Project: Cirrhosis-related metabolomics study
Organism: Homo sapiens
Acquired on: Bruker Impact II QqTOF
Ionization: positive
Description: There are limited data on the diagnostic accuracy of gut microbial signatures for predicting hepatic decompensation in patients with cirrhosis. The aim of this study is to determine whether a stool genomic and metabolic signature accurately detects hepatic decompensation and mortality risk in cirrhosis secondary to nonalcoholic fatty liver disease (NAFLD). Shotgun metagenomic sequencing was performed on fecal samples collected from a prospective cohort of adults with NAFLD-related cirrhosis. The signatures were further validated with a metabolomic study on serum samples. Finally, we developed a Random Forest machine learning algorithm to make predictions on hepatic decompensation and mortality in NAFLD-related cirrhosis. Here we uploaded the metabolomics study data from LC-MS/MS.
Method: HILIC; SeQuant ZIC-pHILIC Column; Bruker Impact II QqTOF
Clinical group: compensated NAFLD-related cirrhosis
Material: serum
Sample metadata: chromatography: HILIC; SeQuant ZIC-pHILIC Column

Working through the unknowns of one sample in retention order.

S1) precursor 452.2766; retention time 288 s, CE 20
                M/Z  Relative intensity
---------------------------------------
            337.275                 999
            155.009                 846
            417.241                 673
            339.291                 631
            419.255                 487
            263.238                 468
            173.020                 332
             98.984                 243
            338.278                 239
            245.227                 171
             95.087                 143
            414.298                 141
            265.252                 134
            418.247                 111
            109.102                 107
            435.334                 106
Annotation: Tentative composition C21H43NO7P+. Class: Glycerophospholipids. Confidence 0.73.
Peak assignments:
  417.241: C21H38O6P+ (loss of H2O + NH3)
  265.252: C18H33O+ (loss of C3H10NO6P)
  263.238: C18H31O+ (loss of C3H12NO6P)
  245.227: C18H29+
  173.020: C3H10O6P+
  155.009: C3H8O5P+
  109.102: C8H13+
  98.984: H4O4P+
  95.087: C7H11+

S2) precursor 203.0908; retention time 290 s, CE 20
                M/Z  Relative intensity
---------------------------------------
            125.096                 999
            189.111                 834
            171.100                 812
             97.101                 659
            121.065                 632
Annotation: Tentative composition C9H15O5+. Another ion of the same compound would help confirm this. Confidence 0.88.
Peak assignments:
  125.096: C8H13O+ (loss of CH2O4)
  121.065: C8H9O+ (loss of CH6O4)
  97.101: C7H13+ (loss of C2H2O5)

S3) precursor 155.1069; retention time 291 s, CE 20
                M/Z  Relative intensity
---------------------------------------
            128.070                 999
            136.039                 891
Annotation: Tentative composition C9H15O2+. Another ion of the same compound would help confirm this. Some main peaks are unassigned, so the spectrum may be mixed.

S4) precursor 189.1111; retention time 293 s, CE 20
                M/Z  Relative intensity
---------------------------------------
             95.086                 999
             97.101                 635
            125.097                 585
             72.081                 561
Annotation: Tentative composition C9H17O4+. Confidence 0.65.
Peak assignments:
  125.097: C8H13O+ (loss of CH2O2 + H2O)
  97.101: C7H13+ (loss of C2H4O4)
  95.086: C7H11+ (loss of C2H6O4)

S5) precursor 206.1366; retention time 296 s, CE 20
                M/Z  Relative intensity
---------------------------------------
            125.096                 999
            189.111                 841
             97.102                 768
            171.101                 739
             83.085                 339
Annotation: [M+NH4]+ of C9H16O4; best candidate, uncertain: Azelaic acid, O=C(O)CCCCCCCC(=O)O. A better scan would help confirm this. Confidence 0.62.
Structure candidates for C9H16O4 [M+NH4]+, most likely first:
  0.62 Azelaic acid, O=C(O)CCCCCCCC(=O)O
  0.05 Nonate, CCCCCC(CC(=O)O)C(=O)O
  0.33 none of these
Peak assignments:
  189.111: C9H17O4+ (loss of NH3)
  171.101: C9H15O3+ (loss of H2O + NH3)
  125.096: C8H13O+ (loss of CH7NO3)
  97.102: C7H13+ (loss of C2H7NO4)
  83.085: C6H11+ (loss of C3H9NO4)

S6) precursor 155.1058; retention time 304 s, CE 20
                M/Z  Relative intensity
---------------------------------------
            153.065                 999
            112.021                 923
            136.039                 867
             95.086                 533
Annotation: Tentative composition C9H15O2+. Another ion of the same compound would help confirm this. Some main peaks are unassigned, so the spectrum may be mixed.

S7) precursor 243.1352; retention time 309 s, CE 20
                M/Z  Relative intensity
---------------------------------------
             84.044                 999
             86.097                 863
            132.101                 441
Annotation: The ion is C11H19N2O4+. Class: Carboxylic acids and derivatives. Confidence 1.00.
Peak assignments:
  132.101: C6H14NO2+ (loss of C5H5NO2)
  86.097: C5H12N+ (loss of C6H7NO4)
  84.044: C4H6NO+ (loss of C7H13NO3)

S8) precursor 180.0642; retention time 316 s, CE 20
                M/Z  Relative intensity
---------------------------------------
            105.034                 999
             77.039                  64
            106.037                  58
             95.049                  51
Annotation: The ion is C9H10NO3+. Class: Benzene and substituted derivatives. A better scan would help confirm this. Confidence 0.98.
Peak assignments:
  105.034: C7H5O+ (loss of C2H5NO2)
  95.049: C6H7O+ (loss of C3H3NO2)
  77.039: C6H5+ (loss of C3H5NO3)

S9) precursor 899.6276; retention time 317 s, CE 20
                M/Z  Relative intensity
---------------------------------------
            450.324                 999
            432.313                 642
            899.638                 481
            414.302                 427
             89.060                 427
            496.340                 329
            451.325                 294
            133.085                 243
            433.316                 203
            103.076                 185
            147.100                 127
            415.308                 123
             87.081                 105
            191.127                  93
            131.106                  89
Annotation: Tentative composition C52H87N2O10+. Confidence 0.66. The spectrum may be mixed.
Peak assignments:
  899.638: precursor
  496.340: C31H46NO4+
  450.324: C26H44NO5+
  432.313: C26H42NO4+
  414.302: C26H40NO3+
  191.127: C9H19O4+
  147.100: C7H15O3+
  131.106: C7H15O2+
  103.076: C5H11O2+
  87.081: C5H11O+

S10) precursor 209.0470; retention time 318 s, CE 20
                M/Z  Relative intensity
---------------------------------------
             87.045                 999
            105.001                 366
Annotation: Ion C7H13O5S+, likely [M+H]+ of C7H12O5S; structure open. Confidence 0.98.
Structure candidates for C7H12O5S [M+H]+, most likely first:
  0.20 COC(=O)CCS(=O)CCC(=O)O (in silico)
  0.80 none of these
Peak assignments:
  105.001: C3H5O2S+ (loss of C4H8O3)
  87.045: C4H7O2+ (loss of C3H6O3S)

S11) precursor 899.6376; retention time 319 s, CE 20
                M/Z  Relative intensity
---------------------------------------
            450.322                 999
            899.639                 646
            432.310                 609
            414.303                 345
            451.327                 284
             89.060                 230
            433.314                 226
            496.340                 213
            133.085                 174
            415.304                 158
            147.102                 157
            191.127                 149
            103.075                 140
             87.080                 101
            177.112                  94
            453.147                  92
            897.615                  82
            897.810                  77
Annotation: The ion is C52H87N2O10+. A better scan would help confirm this. Confidence 0.98.
Peak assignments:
  899.639: precursor
  496.340: C31H46NO4+
  450.322: C26H44NO5+
  432.310: C26H42NO4+
  191.127: C9H19O4+
  147.102: C7H15O3+
  103.075: C5H11O2+
  87.080: C5H11O+

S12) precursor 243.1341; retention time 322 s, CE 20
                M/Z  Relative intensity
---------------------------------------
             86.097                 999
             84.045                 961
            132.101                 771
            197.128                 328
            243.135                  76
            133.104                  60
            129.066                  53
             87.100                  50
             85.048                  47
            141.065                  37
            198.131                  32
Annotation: Ion C11H19N2O4+, likely [M+H]+ of C11H18N2O4; structure open. Class: Carboxylic acids and derivatives. Confidence 0.86.
Structure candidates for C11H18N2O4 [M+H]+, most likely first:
  0.26 Pyroglutamylleucine, CC(C)CC(NC(=O)C1CCC(=O)N1)C(=O)O
  0.74 none of these
Peak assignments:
  243.135: precursor
  197.128: C10H17N2O2+ (loss of CH2O2)
  132.101: C6H14NO2+ (loss of C5H5NO2)
  129.066: C5H9N2O2+ (loss of C6H10O2)
  86.097: C5H12N+ (loss of C6H7NO4)
  84.045: C4H6NO+ (loss of C7H13NO3)

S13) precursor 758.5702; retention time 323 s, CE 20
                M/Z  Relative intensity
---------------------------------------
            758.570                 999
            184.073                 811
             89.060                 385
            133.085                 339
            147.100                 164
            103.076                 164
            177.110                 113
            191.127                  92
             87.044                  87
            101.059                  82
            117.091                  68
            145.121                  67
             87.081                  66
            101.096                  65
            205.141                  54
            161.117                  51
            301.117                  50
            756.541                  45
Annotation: Ion C42H81NO8P+, likely [M+H]+ of C42H80NO8P; structure open. Class: Glycerophospholipids. Confidence 0.90. The spectrum may be mixed.
Peak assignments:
  758.570: precursor
  191.127: C9H19O4+
  184.073: C5H15NO4P+
  161.117: C8H17O3+
  147.100: C7H15O3+
  145.121: C8H17O2+
  117.091: C6H13O2+
  103.076: C5H11O2+
  101.096: C6H13O+
  101.059: C5H9O2+
  87.081: C5H11O+
  87.044: C4H7O2+

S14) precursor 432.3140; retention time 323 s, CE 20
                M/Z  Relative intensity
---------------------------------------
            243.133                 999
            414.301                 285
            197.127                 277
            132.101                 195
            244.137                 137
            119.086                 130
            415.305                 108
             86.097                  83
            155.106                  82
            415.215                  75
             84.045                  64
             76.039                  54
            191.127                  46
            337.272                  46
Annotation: Tentative composition C26H42NO4+. Another ion of the same compound would help confirm this. Some main peaks are unassigned, so the spectrum may be mixed.

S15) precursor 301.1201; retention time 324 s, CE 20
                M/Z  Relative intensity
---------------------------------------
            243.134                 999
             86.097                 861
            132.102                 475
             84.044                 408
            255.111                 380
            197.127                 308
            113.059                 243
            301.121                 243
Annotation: Tentative composition C16H17N2O4+. A better scan would help confirm this.

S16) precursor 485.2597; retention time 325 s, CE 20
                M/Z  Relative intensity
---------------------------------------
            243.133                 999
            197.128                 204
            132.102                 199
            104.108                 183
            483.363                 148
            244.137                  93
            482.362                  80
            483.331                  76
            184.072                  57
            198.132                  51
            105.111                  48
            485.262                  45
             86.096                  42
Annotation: Tentative composition C22H37N4O8+. A better scan would help confirm this. Confidence 0.88.
Peak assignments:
  485.262: precursor
  243.133: C11H19N2O4+
  197.128: C10H17N2O2+
  184.072: C7H10N3O3+
  132.102: C6H14NO2+
  104.108: C5H14NO+
  86.096: C5H12N+

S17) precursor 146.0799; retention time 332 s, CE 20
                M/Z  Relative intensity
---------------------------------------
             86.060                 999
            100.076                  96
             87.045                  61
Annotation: [M+H]+ of C6H11NO3, probably 4-acetamidobutanoate, CC(=O)NCCCC(=O)O. Confidence 0.76.
Structure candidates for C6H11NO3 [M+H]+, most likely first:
  0.76 4-acetamidobutanoate, CC(=O)NCCCC(=O)O
  0.24 none of these
Peak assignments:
  100.076: C5H10NO+ (loss of CH2O2)
  87.045: C4H7O2+ (piece *CCCC(=O)O)
  86.060: C4H8NO+ (piece *CCNC(C)=O)

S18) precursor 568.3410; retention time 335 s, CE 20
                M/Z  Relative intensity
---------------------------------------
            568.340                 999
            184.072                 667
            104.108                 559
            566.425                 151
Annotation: Tentatively the lipid LPC 22:6 (C30H50NO7P, [M+H]+). Confidence 0.52.
Peak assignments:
  568.340: precursor
  184.072: C5H15NO4P+
  104.108: C5H14NO+

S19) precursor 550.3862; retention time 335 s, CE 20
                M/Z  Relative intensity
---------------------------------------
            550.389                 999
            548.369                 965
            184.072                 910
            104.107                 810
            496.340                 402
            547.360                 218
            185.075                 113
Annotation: Tentative composition C28H57NO7P+. This spectrum alone may not be enough to confirm it. Confidence 0.76.
Peak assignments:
  550.389: precursor
  496.340: C24H51NO7P+ (loss of C4H6)
  184.072: C5H15NO4P+
  104.107: C5H14NO+

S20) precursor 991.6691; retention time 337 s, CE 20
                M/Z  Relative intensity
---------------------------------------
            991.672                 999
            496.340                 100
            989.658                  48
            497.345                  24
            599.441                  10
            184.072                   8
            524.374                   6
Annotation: Tentative composition C48H101N2O14P2+. Confidence 0.62.
Peak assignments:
  991.672: precursor
  184.072: C5H15NO4P+

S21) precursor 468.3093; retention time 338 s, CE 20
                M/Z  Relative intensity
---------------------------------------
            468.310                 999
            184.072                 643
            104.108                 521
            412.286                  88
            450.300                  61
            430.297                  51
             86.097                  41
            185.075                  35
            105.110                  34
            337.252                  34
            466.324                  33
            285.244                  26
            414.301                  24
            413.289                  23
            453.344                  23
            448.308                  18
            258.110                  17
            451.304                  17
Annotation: The ion is C22H47NO7P+. Class: Glycerophospholipids. A better scan would help confirm this. Confidence 0.97.
Peak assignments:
  468.310: precursor
  450.300: C22H45NO6P+ (loss of H2O)
  430.297: C19H45NO7P+ (loss of C3H2)
  412.286: C19H43NO6P+ (loss of C3H4O)
  337.252: C17H38O4P+ (loss of C5H9NO3)
  184.072: C5H15NO4P+
  104.108: C5H14NO+
  86.097: C5H12N+

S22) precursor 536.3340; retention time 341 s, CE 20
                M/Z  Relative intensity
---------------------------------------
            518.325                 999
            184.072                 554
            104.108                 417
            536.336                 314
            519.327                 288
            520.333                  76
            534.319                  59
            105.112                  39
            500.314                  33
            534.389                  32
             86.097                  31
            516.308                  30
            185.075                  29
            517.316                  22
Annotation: Ion C26H51NO8P+, likely [M+H]+ of C26H50NO8P; structure open. Confidence 0.81.
Peak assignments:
  536.336: precursor
  518.325: C26H49NO7P+ (loss of H2O)
  184.072: C5H15NO4P+
  104.108: C5H14NO+

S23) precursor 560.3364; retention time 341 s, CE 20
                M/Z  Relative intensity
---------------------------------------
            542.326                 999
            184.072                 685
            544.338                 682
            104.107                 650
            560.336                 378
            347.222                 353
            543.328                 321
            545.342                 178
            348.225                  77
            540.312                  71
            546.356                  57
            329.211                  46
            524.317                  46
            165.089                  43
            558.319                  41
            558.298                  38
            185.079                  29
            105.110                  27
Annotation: Probably LPC 20:4;O, C28H50NO8P, as [M+H]+. Confidence 0.79.
Peak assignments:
  560.336: precursor
  542.326: C28H49NO7P+ (loss of H2O)
  524.317: C28H47NO6P+ (loss of 2 H2O)
  347.222: C21H31O4+
  329.211: C14H34O6P+
  184.072: C5H15NO4P+
  165.089: C10H13O2+
  104.107: C5H14NO+

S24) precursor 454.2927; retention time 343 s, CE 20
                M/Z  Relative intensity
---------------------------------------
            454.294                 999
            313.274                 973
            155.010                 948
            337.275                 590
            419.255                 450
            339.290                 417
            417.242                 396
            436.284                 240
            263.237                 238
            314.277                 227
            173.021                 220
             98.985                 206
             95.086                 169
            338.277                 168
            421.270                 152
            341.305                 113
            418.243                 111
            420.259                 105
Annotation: Ion C21H45NO7P+, likely [M+H]+ of C21H44NO7P; structure open. Class: Glycerophospholipids. Confidence 0.87.
Peak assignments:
  454.294: precursor
  436.284: C21H43NO6P+ (loss of H2O)
  419.255: C21H40O6P+ (loss of H2O + NH3)
  313.274: C19H37O3+ (loss of C2H8NO4P)
  263.237: C18H31O+ (loss of C3H14NO6P)
  173.021: C3H10O6P+
  155.010: C3H8O5P+
  98.985: H4O4P+
  95.086: C7H11+

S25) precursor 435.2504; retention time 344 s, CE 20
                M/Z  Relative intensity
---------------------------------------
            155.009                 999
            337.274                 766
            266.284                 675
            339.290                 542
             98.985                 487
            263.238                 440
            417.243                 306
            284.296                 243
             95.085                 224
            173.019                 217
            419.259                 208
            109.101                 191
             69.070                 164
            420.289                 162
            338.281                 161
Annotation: Tentatively the lipid LPA 18:2 (C21H39O7P, [M+H]+). Confidence 0.53.
Peak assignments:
  417.243: C21H38O6P+ (loss of H2O)
  339.290: C21H39O3+ (loss of HO4P)
  337.274: C21H37O3+ (loss of H3PO4)
  263.238: C18H31O+ (loss of C3H9O6P)
  173.019: C3H10O6P+
  155.009: C3H8O5P+
  109.101: C8H13+
  98.985: H4O4P+
  95.085: C7H11+
  69.070: C5H9+
